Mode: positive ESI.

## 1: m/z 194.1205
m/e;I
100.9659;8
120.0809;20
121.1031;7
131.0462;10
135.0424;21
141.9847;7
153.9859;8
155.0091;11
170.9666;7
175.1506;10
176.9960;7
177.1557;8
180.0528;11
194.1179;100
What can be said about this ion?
Ion formula C11H16NO2+; adduct and structure open. This scan alone may not settle the call. RT = 152 s

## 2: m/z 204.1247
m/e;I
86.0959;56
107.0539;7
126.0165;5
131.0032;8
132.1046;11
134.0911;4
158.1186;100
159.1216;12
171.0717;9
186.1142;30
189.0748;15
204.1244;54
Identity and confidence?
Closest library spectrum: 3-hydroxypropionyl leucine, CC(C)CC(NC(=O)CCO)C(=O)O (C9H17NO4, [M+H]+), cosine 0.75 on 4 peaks; too weak to name it. Tentative formulas, best first: C9H18NO4+ (score 0.93, explains 50%). The first would be C9H17NO4 as [M+H]+. Assuming C9H18NO4+: peaks explained: 186.1142 C9H16NO3+, 158.1186 C8H16NO2+, 86.0959 C5H12N+. Mass differences fit H2O to 186.1142, CH2O2 to 158.1186. RT = 159 s

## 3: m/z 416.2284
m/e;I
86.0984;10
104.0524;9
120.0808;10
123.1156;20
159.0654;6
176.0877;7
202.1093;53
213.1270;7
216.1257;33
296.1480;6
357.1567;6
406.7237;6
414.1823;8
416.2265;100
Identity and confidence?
Likely formula C20H33NO8 ([M+H]+, ion C20H34NO8+). This scan alone may not settle the call. RT = 155 s.
Peak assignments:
- m/z 416.2265 C20H34NO8+ (precursor)
- m/z 357.1567 C17H25O8+
- m/z 216.1257 C10H18NO4+
- m/z 213.1270 C15H17O+
- m/z 202.1093 C9H16NO4+
- m/z 159.0654 C7H11O4+
- m/z 123.1156 C9H15+
- m/z 120.0808 C8H10N+
- m/z 86.0984 C5H12N+

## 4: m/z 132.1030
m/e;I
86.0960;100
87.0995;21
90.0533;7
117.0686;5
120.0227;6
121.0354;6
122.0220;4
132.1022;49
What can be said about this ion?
[M+H]+ of C6H13NO2; a weak lead is Leucine, CC(C)CC(N)C(=O)O or something close to it. Class: Carboxylic acids and derivatives. This scan alone may not settle the call. RT = 201 s.
Candidates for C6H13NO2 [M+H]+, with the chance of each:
- Leucine, CC(C)CC(N)C(=O)O: 52%
- Isoleucine, CCC(C)C(N)C(=O)O: 8%
- other: 40%
Peak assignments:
- m/z 132.1022 C6H14NO2+ (precursor)
- m/z 86.0960 C5H12N+

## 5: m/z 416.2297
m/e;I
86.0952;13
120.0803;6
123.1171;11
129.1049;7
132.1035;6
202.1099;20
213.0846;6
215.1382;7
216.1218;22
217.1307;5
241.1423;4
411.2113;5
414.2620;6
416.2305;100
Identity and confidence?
Likely formula C20H33NO8 ([M+H]+, ion C20H34NO8+). This scan alone may not settle the call. RT = 153 s.
Peak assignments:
- m/z 416.2305 C20H34NO8+ (precursor)
- m/z 241.1423 C13H21O4+
- m/z 216.1218 C10H18NO4+
- m/z 202.1099 C9H16NO4+
- m/z 132.1035 C6H14NO2+
- m/z 123.1171 C9H15+
- m/z 120.0803 C8H10N+
- m/z 86.0952 C5H12N+

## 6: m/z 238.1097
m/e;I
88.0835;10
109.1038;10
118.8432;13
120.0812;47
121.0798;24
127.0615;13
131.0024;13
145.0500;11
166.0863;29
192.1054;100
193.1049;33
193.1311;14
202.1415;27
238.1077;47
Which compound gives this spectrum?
Tentative composition C12H16NO4+. RT = 174 s

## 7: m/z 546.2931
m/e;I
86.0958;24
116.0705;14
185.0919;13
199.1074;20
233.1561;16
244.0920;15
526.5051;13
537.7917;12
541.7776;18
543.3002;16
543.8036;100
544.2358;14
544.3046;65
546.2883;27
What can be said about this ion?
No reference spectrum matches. Formula: undetermined. Small ions: 116.0705 C5H10NO2+, 86.0958 C5H12N+. Possible markers: 86.0958 (leucine or isoleucine immonium). RT = 181 s

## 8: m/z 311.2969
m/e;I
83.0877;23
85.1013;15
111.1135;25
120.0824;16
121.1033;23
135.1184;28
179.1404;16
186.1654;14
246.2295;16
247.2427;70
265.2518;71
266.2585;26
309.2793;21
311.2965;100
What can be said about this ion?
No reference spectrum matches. Tentative formulas, best first: C20H39O2+ (score 0.63, explains 48%). The first would be C20H38O2 as [M+H]+. Assuming C20H39O2+: fragments: 265.2518 C18H33O+, 247.2427 C18H31+, 135.1184 C10H15+, 121.1033 C9H13+, 85.1013 C6H13+, 83.0877 C6H11+. RT = 194 s

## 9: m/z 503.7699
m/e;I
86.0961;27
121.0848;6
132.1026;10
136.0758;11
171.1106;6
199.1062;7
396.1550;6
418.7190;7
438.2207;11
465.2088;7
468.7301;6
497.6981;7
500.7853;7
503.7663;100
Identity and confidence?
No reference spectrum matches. Formula: undetermined. Mass differences fit H2O + NH3 to 468.7301. Small ions: 121.0848 C5H13O3+, 86.0961 C5H12N+. Possible markers: 86.0961 (leucine or isoleucine immonium). RT = 168 s

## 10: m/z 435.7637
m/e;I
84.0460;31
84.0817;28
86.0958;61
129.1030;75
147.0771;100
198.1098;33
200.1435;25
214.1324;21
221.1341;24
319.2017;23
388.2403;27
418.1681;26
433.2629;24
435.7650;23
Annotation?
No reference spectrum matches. Formula: undetermined. Small ions: 86.0958 C5H12N+, 84.0817 C5H10N+, 84.0460 C4H6NO+. Possible markers: 86.0958 (leucine or isoleucine immonium), 84.0817 (lysine or pipecolate immonium), 84.0460 (glutamate or glutamine fragment). RT = 165 s

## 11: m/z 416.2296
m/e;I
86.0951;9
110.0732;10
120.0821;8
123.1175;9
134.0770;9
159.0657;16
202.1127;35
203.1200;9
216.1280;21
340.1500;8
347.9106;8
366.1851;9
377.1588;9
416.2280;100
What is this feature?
Tentative composition C20H34NO8+. This scan alone may not settle the call. RT = 153 s

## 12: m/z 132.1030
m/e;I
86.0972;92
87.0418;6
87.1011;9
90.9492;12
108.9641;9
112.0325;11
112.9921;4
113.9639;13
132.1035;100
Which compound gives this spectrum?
Likely formula C6H13NO2 ([M+H]+, ion C6H14NO2+). This scan alone may not settle the call. RT = 167 s.
Candidates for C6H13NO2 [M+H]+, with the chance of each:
- Leucine, CC(C)CC(N)C(=O)O: 44%
- Isoleucine, CCC(C)C(N)C(=O)O: 9%
- other: 47%
Peak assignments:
- m/z 132.1035 C6H14NO2+ (precursor)
- m/z 86.0972 C5H12N+

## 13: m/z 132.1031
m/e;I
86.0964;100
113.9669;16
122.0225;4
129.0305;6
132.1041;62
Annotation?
[M+H]+ of C6H13NO2; a weak lead is Leucine, CC(C)CC(N)C(=O)O or something close to it. Class: Carboxylic acids and derivatives. RT = 165 s.
Candidates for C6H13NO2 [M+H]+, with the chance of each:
- Leucine, CC(C)CC(N)C(=O)O: 60%
- Isoleucine, CCC(C)C(N)C(=O)O: 6%
- other: 34%
Peak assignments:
- m/z 132.1041 C6H14NO2+ (precursor)
- m/z 86.0964 C5H12N+

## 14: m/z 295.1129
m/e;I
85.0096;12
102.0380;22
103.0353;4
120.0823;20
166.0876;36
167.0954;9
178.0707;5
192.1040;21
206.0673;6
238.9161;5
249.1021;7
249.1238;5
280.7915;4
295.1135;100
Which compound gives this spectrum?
Tentative composition C14H19N2O3S+. This scan alone may not settle the call. RT = 190 s.
Peak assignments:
- m/z 295.1135 C14H19N2O3S+ (precursor)
- m/z 249.1238 C13H17N2O3+
- m/z 178.0707 C10H12NS+
- m/z 166.0876 C9H12NO2+
- m/z 120.0823 C8H10N+
- m/z 102.0380 C4H8NS+
- m/z 85.0096 C4H5S+

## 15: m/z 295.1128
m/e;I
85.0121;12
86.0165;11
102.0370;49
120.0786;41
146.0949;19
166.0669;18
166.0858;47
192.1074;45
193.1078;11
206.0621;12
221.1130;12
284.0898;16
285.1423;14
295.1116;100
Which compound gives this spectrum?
Likely formula C14H18N2O3S ([M+H]+, ion C14H19N2O3S+). This scan alone may not settle the call. RT = 179 s.
Peak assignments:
- m/z 295.1116 C14H19N2O3S+ (precursor)
- m/z 221.1130 C12H17N2S+
- m/z 206.0621 C11H12NOS+
- m/z 166.0858 C9H12NO2+
- m/z 166.0669 C12H8N+
- m/z 102.0370 C4H8NS+
- m/z 85.0121 C4H5S+

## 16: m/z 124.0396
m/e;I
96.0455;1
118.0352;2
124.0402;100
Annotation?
Ion formula C6H6NO2+; adduct and structure open. This scan alone may not settle the call. RT = 201 s

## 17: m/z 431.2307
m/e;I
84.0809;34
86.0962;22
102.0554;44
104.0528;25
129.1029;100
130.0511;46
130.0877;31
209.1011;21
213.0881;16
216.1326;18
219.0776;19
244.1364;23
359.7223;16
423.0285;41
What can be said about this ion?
Tentative composition C22H31N4O5+. This scan alone may not settle the call. RT = 169 s.
Peak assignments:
- m/z 244.1364 C15H18NO2+
- m/z 219.0776 C11H11N2O3+
- m/z 213.0881 C9H13N2O4+
- m/z 130.0877 C6H12NO2+
- m/z 130.0511 C5H8NO3+
- m/z 129.1029 C6H13N2O+
- m/z 102.0554 C4H8NO2+
- m/z 86.0962 C5H12N+
- m/z 84.0809 C5H10N+

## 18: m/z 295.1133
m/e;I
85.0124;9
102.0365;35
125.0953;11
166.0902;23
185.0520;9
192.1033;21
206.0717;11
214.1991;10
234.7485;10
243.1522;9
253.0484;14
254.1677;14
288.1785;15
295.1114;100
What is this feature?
Tentative composition C14H19N2O3S+. This scan alone may not settle the call. RT = 178 s

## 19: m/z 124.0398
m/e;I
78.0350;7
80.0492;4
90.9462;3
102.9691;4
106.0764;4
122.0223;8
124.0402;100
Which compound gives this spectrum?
Ion formula C6H6NO2+; adduct and structure open. This scan alone may not settle the call. RT = 198 s

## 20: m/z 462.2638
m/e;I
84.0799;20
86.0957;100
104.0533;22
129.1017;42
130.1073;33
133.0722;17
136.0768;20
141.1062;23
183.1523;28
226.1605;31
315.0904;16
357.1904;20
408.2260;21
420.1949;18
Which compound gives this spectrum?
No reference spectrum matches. Formula: undetermined. Small ions: 86.0957 C5H12N+, 84.0799 C5H10N+. Possible markers: 86.0957 (leucine or isoleucine immonium), 84.0799 (lysine or pipecolate immonium). RT = 170 s

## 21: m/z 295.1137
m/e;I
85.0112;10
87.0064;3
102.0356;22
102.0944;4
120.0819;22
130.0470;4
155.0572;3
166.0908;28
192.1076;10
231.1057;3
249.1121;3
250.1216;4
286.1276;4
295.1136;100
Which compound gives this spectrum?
Tentative composition C14H19N2O3S+. This scan alone may not settle the call. RT = 189 s.
Peak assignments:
- m/z 295.1136 C14H19N2O3S+ (precursor)
- m/z 120.0819 C8H10N+
- m/z 102.0356 C7H4N+
- m/z 87.0064 C3H3O3+
- m/z 85.0112 C4H5S+

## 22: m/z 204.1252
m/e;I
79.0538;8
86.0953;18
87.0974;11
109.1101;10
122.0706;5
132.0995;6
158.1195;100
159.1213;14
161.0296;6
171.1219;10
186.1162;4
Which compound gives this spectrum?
Ion formula C9H18NO4+; adduct and structure open. Class: Carboxylic acids and derivatives. This scan alone may not settle the call. RT = 158 s.
Peak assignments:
- m/z 158.1195 C8H16NO2+
- m/z 86.0953 C5H12N+
- m/z 79.0538 C6H7+

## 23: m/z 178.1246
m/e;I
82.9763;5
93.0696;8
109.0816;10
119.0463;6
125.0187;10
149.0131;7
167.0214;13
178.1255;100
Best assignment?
Tentative composition C11H16NO+. This scan alone may not settle the call. RT = 187 s

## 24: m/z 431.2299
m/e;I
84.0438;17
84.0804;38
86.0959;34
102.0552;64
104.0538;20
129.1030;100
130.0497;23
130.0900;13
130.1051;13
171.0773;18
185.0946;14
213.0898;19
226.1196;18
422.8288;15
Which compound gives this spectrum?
Tentative composition C22H31N4O5+. This scan alone may not settle the call. RT = 168 s.
Peak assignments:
- m/z 226.1196 C10H16N3O3+
- m/z 185.0946 C8H13N2O3+
- m/z 171.0773 C7H11N2O3+
- m/z 130.0497 C5H8NO3+
- m/z 129.1030 C6H13N2O+
- m/z 102.0552 C4H8NO2+
- m/z 86.0959 C5H12N+
- m/z 84.0804 C5H10N+
- m/z 84.0438 C4H6NO+

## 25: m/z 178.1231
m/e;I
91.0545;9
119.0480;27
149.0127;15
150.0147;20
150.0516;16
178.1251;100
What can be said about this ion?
Tentative composition C11H16NO+. RT = 184 s

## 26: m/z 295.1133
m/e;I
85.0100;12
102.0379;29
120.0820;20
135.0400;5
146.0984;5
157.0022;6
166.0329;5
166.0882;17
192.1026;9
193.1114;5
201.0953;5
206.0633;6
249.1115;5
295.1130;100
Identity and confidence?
Tentative composition C14H19N2O3S+. This scan alone may not settle the call. RT = 187 s.
Peak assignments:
- m/z 295.1130 C14H19N2O3S+ (precursor)
- m/z 206.0633 C11H12NOS+
- m/z 201.0953 C10H17O2S+
- m/z 192.1026 C11H14NO2+
- m/z 166.0882 C9H12NO2+
- m/z 166.0329 C8H8NOS+
- m/z 146.0984 C10H12N+
- m/z 120.0820 C8H10N+
- m/z 102.0379 C4H8NS+
- m/z 85.0100 C4H5S+

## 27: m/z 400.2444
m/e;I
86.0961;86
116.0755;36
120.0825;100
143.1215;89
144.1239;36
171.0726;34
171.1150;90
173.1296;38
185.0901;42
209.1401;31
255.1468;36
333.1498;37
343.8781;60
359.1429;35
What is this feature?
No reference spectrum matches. Formula: undetermined. Small ions: 86.0961 C5H12N+. Possible markers: 86.0961 (leucine or isoleucine immonium). RT = 176 s

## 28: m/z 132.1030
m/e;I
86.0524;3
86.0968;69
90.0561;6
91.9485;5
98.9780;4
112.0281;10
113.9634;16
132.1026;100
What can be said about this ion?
[M+H]+ of C6H13NO2; a weak lead is Leucine, CC(C)CC(N)C(=O)O or something close to it. This scan alone may not settle the call. RT = 154 s.
Candidates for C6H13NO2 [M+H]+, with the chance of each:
- Leucine, CC(C)CC(N)C(=O)O: 57%
- Isoleucine, CCC(C)C(N)C(=O)O: 6%
- other: 37%
Peak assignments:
- m/z 132.1026 C6H14NO2+ (precursor)
- m/z 90.0561 C3H8NO2+
- m/z 86.0968 C5H12N+

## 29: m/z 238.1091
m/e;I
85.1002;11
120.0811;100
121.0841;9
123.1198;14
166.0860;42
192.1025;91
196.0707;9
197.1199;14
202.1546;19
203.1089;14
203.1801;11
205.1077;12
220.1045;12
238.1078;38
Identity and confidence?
[M+H]+ of C12H15NO4; a weak lead is N-lactoyl-phenylalanine, CC(O)C(=O)NC(Cc1ccccc1)C(=O)O or something close to it. This scan alone may not settle the call. RT = 172 s.
Candidates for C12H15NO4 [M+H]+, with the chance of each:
- N-lactoyl-phenylalanine, CC(O)C(=O)NC(Cc1ccccc1)C(=O)O: 16%
- other: 84%
Peak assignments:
- m/z 238.1078 C12H16NO4+ (precursor)
- m/z 192.1025 C11H14NO2+
- m/z 166.0860 C9H12NO2+
- m/z 120.0811 C8H10N+
- m/z 85.1002 C6H13+

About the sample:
Source: Mus musculus
Mass spectrometer: maXis
Preparation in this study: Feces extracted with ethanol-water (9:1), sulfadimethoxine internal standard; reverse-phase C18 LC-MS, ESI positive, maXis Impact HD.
Sample metadata: time: 11 months; health: CD8KO; genotype: Cd8a knockout; antibiotics: none; extract: ethanol-water (9:1); treatment: normal chow diet; material: feces; method: reverse phase C18, ESI positive, maXis Impact HD; strain: C57Bl/6
Data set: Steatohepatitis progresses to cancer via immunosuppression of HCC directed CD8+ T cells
